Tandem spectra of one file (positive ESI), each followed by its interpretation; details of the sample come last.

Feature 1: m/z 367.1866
strong (>30%): 367.1863 [C18H27N2O6+ (precursor)]
medium (5-30%): 233.1280 [C13H17N2O2+]
weak (<5%): 221.1283 [C12H17N2O2+] 307.1287 [C15H19N2O5+] 321.1449 335.1236 335.1602 [C17H23N2O5+] 349.1393 349.1761 [C18H25N2O5+] 350.1234
Call: Tentative composition C18H27N2O6+. This ion alone may not settle the call. Confidence 0.81. Eluted at 196 s.

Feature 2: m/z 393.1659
strong (>30%): 393.1658 [C19H25N2O7+ (precursor)]
medium (5-30%): 315.1335 [C17H19N2O4+] 333.1441 [C17H21N2O5+] 347.1596 [C18H23N2O5+] 361.1018 361.1394 [C18H21N2O6+] 375.1172 375.1548 [C19H23N2O6+]
weak (<5%): 301.1184 [C16H17N2O4+] 343.1286 [C18H19N2O5+]
Call: Tentative composition C19H25N2O7+. This scan alone may not settle the call. Confidence 0.80. Eluted at 197 s.

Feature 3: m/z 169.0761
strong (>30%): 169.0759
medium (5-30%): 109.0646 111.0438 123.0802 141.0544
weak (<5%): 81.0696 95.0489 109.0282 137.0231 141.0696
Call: By mass alone: 141.0696 C11H9+, 81.0696 C6H9+. No formula scored well. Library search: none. Eluted at 198 s.

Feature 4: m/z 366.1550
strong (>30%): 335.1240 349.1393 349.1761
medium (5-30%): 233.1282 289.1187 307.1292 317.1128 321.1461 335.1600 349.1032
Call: C18H24NO7+; most likely C18H20O7 as [M+NH4]+. No structure assigned. Eluted at 198 s.

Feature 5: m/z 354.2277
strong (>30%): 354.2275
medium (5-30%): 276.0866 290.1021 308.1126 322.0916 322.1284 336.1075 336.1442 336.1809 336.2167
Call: Tentative composition C19H32NO5+. This spectrum alone may not be enough to confirm it. Eluted at 199 s.

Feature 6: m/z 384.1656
strong (>30%): 303.1223 [C17H19O5+] 331.1174 [C18H19O6+] 338.1230 [C16H20NO7+] 349.1280 [C18H21O7+] 352.1022 366.1178 366.1543 [C18H24NO7+] 367.1392 384.1634 [C18H26NO8+ (precursor)]
medium (5-30%): 349.0909
Call: The ion is C18H26NO8+. Confidence 0.98. Eluted at 199 s.

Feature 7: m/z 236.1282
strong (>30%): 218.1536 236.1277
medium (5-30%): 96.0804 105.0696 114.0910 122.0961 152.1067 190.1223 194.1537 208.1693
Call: The ion is C13H18NO3+. Eluted at 200 s.

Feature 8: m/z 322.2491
strong (>30%): 209.1646 [C12H21N2O+] 322.2485 [C18H32N3O2+ (precursor)]
medium (5-30%): 96.0804 [C6H10N+] 113.1070 [C6H13N2+] 114.0910 [C6H12NO+] 226.1910 [C12H24N3O+]
weak (<5%): 69.0696 [C5H9+]
Call: Tentative composition C18H32N3O2+. Confidence 0.83. Eluted at 200 s.

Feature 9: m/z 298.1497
strong (>30%): 117.0543 [C5H9O3+]
medium (5-30%): 59.0490 [C3H7O+] 103.0387 [C4H7O3+] 103.0750 [C5H11O2+] 220.0965 235.1172 [C10H19O6+] 238.1071 248.0915 280.0810 280.1177
Call: C11H24NO8+; most likely C11H20O8 as [M+NH4]+. No structure assigned. Confidence 0.89. Eluted at 200 s.
Possible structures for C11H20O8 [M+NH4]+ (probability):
- COC(=O)COCCOCCOCCOCC(=O)O (0.56)
- not listed (0.44)

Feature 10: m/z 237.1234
strong (>30%): 120.0805 [C8H10N+] 180.1016 [C10H14NO2+] 219.1571
medium (5-30%): 105.0696 [C8H9+] 114.0911 [C6H12NO+] 121.0645 [C8H9O+] 163.0751 [C10H11O2+] 177.1019 [C10H13N2O+] 205.0969 [C11H13N2O2+] 237.1239 [C12H17N2O3+ (precursor)]
Call: [M+H]+ of C12H16N2O3; a weak lead is methyl (2S)-2-[(2-aminoacetyl)amino]-3-phenylpropanoate, COC(=O)C(Cc1ccccc1)NC(=O)CN or something close to it. Class: Carboxylic acids and derivatives. Confidence 0.52. Eluted at 201 s.
Possible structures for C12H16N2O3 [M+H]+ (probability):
- methyl (2S)-2-[(2-aminoacetyl)amino]-3-phenylpropanoate, COC(=O)C(Cc1ccccc1)NC(=O)CN (0.52)
- not listed (0.48)

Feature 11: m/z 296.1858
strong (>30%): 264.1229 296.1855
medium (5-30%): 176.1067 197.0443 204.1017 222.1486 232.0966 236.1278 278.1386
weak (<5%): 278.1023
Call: No formula scored well. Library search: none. Eluted at 201 s.

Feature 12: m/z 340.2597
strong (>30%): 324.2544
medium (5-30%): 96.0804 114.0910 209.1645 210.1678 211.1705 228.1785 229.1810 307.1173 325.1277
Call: The ion is C18H34N3O3+. This scan alone may not settle the call. Some main peaks are unassigned, so the spectrum may be mixed. Eluted at 201 s.

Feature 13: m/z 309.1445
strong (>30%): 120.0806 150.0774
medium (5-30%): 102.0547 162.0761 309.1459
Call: Tentative composition C15H21N2O5+. Eluted at 203 s.

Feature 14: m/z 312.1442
strong (>30%): 266.1376 [C14H20NO4+] 294.0960 294.1325 [C15H20NO5+] 312.1425 [C15H22NO6+ (precursor)]
medium (5-30%): 175.0746 [C11H11O2+] 234.1114 [C13H16NO3+] 252.1221 [C13H18NO4+] 266.1018 [C13H16NO5+] 280.0811 280.1167 [C14H18NO5+]
Call: C15H22NO6+; most likely C15H21NO6 as [M+H]+. No structure assigned. Confidence 0.86. Eluted at 204 s.
Possible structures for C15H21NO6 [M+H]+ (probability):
- Domoic acid, CC(=CC=CC(C)C(=O)O)C1CNC(C(=O)O)C1CC(=O)O (0.21)
- not listed (0.79)

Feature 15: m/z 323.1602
strong (>30%): 124.0755 [C7H10NO+] 275.1023 [C14H15N2O4+] 293.1130 [C14H17N2O5+] 307.1287 [C15H19N2O5+]
medium (5-30%): 87.0439 [C4H7O2+] 164.0704 [C9H10NO2+] 165.0036 191.0813 [C10H11N2O2+] 247.1075 [C13H15N2O3+] 265.1188
Call: Tentative composition C16H23N2O5+. Confidence 0.51. Eluted at 204 s.

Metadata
Mass spectrometer: Orbitrap Fusion Lumos
Material: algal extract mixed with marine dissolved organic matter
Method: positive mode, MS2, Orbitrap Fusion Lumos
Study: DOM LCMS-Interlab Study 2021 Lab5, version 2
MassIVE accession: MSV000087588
